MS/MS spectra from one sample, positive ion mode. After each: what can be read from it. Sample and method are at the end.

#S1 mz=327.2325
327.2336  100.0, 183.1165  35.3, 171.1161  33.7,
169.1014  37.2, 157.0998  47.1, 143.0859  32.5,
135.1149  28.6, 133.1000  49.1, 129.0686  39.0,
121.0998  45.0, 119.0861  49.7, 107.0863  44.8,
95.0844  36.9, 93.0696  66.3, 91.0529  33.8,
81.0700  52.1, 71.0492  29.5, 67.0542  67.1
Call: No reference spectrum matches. Candidate ion formulas, none certain: C22H31O2+, score 0.45. Fragments with one fitting formula: 171.1161 C13H15+, 169.1014 C13H13+, 143.0859 C11H11+, 93.0696 C7H9+, 81.0700 C6H9+, 71.0492 C4H7O+, 67.0542 C5H7+. tR 46.9 min.

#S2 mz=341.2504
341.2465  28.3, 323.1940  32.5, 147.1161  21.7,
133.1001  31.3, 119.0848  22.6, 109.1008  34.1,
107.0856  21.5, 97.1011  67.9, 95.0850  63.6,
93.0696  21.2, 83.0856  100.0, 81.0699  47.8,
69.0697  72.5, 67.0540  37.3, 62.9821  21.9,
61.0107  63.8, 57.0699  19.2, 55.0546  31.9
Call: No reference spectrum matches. Candidate ion formulas, none certain: C20H37O2S+, score 0.15. Fragments with one fitting formula: 133.1001 C10H13+, 119.0848 C9H11+, 109.1008 C8H13+, 107.0856 C8H11+, 97.1011 C7H13+, 95.0850 C7H11+, 93.0696 C7H9+, 83.0856 C6H11+, 81.0699 C6H9+, 69.0697 C5H9+, 67.0540 C5H7+, 57.0699 C4H9+, 55.0546 C4H7+. tR 47.0 min.

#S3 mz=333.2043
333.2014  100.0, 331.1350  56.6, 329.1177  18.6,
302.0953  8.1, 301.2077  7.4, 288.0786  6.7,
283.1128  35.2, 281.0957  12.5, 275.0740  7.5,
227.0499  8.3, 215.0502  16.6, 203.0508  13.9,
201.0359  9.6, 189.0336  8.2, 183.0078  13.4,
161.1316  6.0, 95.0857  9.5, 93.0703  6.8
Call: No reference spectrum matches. No confident formula. Fragments with one fitting formula: 161.1316 C12H17+, 95.0857 C7H11+, 93.0703 C7H9+. tR 47.0 min.

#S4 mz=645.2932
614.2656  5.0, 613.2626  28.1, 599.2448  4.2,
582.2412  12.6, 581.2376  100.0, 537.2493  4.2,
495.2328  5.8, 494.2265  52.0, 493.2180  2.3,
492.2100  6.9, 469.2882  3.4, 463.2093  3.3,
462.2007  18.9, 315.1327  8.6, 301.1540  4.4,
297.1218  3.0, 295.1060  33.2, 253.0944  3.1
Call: Tentative composition C35H41N4O8+. tR 47.0 min.
Peak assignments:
- 295.1060: C17H15N2O3+
- 301.1540: C17H21N2O3+
- 315.1327: C17H19N2O4+
- 462.2007: C26H28N3O5+ loss of C9H13NO3
- 492.2100: C27H30N3O6+ loss of C8H11NO2
- 494.2265: C27H32N3O6+ loss of C8H9NO2
- 581.2376: C33H33N4O6+ loss of C2H8O2
- 613.2626: C34H37N4O7+ loss of CH4O

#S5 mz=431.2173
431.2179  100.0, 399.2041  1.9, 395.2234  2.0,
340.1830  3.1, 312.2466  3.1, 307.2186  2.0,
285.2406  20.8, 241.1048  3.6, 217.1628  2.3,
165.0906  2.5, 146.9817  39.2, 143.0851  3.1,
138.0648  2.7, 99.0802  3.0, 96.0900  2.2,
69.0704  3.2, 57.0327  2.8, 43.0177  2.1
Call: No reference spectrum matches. No confident formula. Fragments with one fitting formula: 143.0851 C11H11+, 99.0802 C6H11O+, 69.0704 C5H9+, 57.0327 C3H5O+, 43.0177 C2H3O+. tR 47.3 min.

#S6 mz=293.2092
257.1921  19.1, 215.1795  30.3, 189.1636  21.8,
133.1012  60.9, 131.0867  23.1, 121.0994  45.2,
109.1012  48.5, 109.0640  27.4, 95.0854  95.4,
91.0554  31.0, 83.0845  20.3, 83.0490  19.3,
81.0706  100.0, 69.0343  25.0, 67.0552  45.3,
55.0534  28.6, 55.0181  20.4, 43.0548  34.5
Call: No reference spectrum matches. No confident formula. Fragments with one fitting formula: 133.1012 C10H13+, 109.1012 C8H13+, 95.0854 C7H11+, 83.0490 C5H7O+, 55.0534 C4H7+, 55.0181 C3H3O+, 43.0548 C3H7+. tR 47.3 min.

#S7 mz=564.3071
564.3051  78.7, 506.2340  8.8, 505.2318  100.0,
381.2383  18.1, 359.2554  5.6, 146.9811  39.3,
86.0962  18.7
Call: A weak lead: LPC 20:5, C28H48NO7P, [M+Na]+. tR 47.4 min.
Peak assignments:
- 86.0962: C5H12N+
- 146.9811: C2H5NaO4P+
- 359.2554: C21H36NaO3+
- 505.2318: C25H39NaO7P+ loss of C3H9N
- 564.3051: precursor

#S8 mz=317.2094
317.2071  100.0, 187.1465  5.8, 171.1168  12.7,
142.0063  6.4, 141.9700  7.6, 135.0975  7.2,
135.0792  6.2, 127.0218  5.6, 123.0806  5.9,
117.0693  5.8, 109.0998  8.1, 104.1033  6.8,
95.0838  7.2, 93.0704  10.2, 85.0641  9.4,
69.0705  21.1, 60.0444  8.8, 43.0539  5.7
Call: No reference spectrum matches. No confident formula. Fragments with one fitting formula: 171.1168 C13H15+, 123.0806 C8H11O+, 117.0693 C9H9+, 93.0704 C7H9+, 69.0705 C5H9+, 60.0444 C2H6NO+, 43.0539 C3H7+. tR 47.4 min.

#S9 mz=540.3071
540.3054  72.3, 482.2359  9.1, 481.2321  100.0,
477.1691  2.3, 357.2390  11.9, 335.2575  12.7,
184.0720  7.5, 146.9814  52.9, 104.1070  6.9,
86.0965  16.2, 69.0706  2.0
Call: A weak lead: LPC 18:3, C26H48NO7P, [M+Na]+. tR 47.4 min.
Peak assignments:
- 86.0965: C5H12N+
- 104.1070: C5H14NO+
- 146.9814: C2H5NaO4P+
- 335.2575: C21H35O3+
- 481.2321: C23H39NaO7P+ loss of C3H9N
- 540.3054: precursor

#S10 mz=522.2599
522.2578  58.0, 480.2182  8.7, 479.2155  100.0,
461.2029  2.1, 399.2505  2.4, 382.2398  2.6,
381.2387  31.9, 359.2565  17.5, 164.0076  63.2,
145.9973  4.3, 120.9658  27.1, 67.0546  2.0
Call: A weak lead: LPE 20:5, C25H42NO7P, [M+Na]+. tR 47.5 min.
Peak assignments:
- 145.9973: C2H6NNaO3P+
- 164.0076: C2H8NNaO4P+
- 381.2387: C23H34NaO3+ loss of C2H8NO4P
- 479.2155: C23H37NaO7P+ loss of C2H5N
- 522.2578: precursor

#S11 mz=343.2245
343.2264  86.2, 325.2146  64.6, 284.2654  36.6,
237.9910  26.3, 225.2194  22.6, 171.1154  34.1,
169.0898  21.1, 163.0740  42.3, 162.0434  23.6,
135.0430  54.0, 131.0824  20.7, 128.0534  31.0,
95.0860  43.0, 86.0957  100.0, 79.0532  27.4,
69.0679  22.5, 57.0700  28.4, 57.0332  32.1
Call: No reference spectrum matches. No confident formula. Fragments with one fitting formula: 95.0860 C7H11+, 86.0957 C5H12N+, 57.0700 C4H9+, 57.0332 C3H5O+. tR 47.6 min.

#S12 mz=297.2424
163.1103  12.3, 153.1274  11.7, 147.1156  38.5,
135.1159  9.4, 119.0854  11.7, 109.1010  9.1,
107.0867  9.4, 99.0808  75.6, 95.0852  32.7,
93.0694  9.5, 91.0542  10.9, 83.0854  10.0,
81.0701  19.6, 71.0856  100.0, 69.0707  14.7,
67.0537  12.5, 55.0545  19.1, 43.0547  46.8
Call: Ion C18H33O3+, likely [M+H]+ of C18H32O3; structure open. tR 47.8 min.
Peak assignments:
- 43.0547: C3H7+
- 55.0545: C4H7+
- 67.0537: C5H7+
- 69.0707: C5H9+
- 71.0856: C5H11+
- 81.0701: C6H9+
- 83.0854: C6H11+
- 91.0542: C7H7+
- 93.0694: C7H9+
- 95.0852: C7H11+
- 99.0808: C6H11O+ loss of C12H22O2
- 109.1010: C8H13+ loss of C10H20O3
- 119.0854: C9H11+ loss of C9H22O3
- 135.1159: C10H15+ loss of C8H18O3
- 147.1156: C11H15+ loss of C7H18O3
- 153.1274: C10H17O+ loss of C8H16O2

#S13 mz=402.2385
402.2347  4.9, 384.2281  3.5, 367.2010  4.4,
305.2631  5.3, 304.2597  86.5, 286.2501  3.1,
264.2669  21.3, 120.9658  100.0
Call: Composition C18H38NNaO5P+; not identified further. tR 47.9 min.
Peak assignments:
- 264.2669: C16H35NNa+ loss of C2H3O5P
- 304.2597: C18H35NNaO+ loss of H3PO4
- 402.2347: precursor

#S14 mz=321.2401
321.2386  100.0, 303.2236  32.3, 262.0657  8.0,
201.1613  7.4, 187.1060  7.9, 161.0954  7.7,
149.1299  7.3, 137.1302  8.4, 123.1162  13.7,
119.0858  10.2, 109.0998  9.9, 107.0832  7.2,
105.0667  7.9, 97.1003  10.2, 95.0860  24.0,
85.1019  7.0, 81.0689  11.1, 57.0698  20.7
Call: Tentative composition C18H34NaO3+. tR 47.9 min.

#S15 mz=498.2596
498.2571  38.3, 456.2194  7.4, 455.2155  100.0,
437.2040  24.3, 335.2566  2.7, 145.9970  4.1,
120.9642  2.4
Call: A weak lead: LPE 18:3, C23H42NO7P, [M+Na]+. tR 48.0 min.
Peak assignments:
- 145.9970: C2H6NNaO3P+
- 437.2040: C21H35NaO6P+ loss of C2H7NO
- 455.2155: C21H37NaO7P+ loss of C2H5N
- 498.2571: precursor

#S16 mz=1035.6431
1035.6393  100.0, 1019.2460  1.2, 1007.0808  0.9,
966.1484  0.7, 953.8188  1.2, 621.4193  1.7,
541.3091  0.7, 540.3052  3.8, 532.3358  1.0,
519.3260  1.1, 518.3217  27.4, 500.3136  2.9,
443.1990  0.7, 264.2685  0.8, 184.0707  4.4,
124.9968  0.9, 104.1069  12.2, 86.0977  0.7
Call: Probably LPC 18:3, C26H48NO7P, as [2M+H]+. Another ion of the same compound would help confirm this. tR 48.0 min.
Peak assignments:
- 104.1069: C5H14NO+
- 518.3217: C26H49NO7P+
- 1035.6393: precursor

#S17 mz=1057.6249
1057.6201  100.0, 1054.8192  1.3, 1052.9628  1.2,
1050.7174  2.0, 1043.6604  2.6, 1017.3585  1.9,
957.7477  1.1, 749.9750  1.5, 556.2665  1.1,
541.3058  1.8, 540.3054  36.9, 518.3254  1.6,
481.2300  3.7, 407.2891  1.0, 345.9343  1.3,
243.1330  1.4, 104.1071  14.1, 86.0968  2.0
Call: Tentative composition C52H96N2NaO14P2+. Another ion of the same compound would help confirm this. tR 48.0 min.

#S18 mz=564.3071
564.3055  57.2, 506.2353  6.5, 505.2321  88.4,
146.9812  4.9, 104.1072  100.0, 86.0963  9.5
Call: A weak lead: LPC 20:5, C28H48NO7P, [M+Na]+. tR 48.1 min.
Peak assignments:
- 86.0963: C5H12N+
- 104.1072: C5H14NO+
- 146.9812: C2H5NaO4P+
- 505.2321: C25H39NaO7P+ loss of C3H9N
- 564.3055: precursor

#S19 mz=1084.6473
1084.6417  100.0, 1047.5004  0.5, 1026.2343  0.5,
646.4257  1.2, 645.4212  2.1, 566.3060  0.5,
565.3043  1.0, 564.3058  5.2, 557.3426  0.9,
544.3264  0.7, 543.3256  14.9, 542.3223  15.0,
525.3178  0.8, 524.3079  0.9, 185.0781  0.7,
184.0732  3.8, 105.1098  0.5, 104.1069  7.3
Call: Tentative composition C56H97N2O14P2+. What was isolated is the M+1 isotope of that ion. tR 48.2 min.

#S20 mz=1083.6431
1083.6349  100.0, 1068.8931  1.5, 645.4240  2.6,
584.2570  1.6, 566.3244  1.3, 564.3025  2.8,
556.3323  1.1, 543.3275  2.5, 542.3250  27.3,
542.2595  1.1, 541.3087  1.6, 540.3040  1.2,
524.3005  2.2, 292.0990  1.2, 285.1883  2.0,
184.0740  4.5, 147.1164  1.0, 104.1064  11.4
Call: Tentative composition C56H97N2O14P2+. tR 48.2 min.

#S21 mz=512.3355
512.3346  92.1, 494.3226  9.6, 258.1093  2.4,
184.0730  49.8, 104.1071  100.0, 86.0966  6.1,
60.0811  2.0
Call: A weak lead: LPC 16:0;O, C24H50NO8P, [M+H]+. tR 48.2 min.
Peak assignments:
- 86.0966: C5H12N+
- 104.1071: C5H14NO+
- 184.0730: C5H15NO4P+
- 494.3226: C24H49NO7P+ loss of H2O
- 512.3346: precursor

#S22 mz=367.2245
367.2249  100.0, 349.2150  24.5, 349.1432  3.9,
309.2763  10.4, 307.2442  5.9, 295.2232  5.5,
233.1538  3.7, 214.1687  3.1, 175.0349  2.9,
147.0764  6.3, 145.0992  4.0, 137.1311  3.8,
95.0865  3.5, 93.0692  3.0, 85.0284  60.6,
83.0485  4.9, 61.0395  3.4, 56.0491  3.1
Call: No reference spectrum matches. No confident formula. Fragments with one fitting formula: 147.0764 C5H11N2O3+, 85.0284 C4H5O2+, 56.0491 C3H6N+. tR 48.2 min.

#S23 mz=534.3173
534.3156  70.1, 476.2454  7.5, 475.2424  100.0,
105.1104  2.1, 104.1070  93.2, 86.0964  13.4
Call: A weak lead: LPC 16:0;O, C24H50NO8P, [M+Na]+. tR 48.3 min.
Peak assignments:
- 86.0964: C5H12N+
- 104.1070: C5H14NO+
- 475.2424: C21H41NaO8P+ loss of C3H9N
- 534.3156: precursor

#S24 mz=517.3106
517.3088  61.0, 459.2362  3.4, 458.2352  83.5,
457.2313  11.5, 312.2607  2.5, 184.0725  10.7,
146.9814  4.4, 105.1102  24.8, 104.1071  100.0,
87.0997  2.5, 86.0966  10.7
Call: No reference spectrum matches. No confident formula. Neutral losses: C3H9N to 458.2352. Fragments with one fitting formula: 104.1071 C5H14NO+, 86.0966 C5H12N+. tR 48.3 min.

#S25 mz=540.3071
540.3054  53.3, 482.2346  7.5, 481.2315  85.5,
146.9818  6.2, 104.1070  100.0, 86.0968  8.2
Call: Ion C26H48NNaO7P+, likely [M+Na]+ of C26H48NO7P; structure open. tR 48.5 min.
Peak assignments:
- 86.0968: C5H12N+
- 104.1070: C5H14NO+
- 146.9818: C2H5NaO4P+
- 481.2315: C23H39NaO7P+ loss of C3H9N
- 540.3054: precursor

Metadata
Sample origin: Homo sapiens
Acquired on: 6545 Q-TOF LC/MS
Title: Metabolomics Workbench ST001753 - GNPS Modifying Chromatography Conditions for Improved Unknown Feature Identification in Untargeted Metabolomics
